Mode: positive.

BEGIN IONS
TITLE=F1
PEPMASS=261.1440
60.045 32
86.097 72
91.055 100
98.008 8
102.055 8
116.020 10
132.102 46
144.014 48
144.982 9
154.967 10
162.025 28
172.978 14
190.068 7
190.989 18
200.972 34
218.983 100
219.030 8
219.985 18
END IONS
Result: Tentative composition C11H21N2O5+. The call may need more than this one scan. It comes off at 206 s. Energy setting: 40.

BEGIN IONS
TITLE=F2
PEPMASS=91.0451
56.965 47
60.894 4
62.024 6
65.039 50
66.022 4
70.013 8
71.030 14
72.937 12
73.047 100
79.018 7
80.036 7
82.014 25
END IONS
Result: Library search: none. No confident formula. The spectrum may be mixed. It comes off at 206 s. Energy setting: 40.

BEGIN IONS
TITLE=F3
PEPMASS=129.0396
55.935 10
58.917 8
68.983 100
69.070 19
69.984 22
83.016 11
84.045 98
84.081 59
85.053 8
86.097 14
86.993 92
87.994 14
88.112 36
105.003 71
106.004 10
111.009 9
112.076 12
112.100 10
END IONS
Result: Probably not a sample metabolite as such: magnesium adduct ion, MgC4H9O3+. The spectrum may be mixed. It comes off at 206 s. Energy setting: 40.

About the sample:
Organism or sample type: Homo sapiens
Acquired on: Thermo Orbitrap Exploris 120
Sample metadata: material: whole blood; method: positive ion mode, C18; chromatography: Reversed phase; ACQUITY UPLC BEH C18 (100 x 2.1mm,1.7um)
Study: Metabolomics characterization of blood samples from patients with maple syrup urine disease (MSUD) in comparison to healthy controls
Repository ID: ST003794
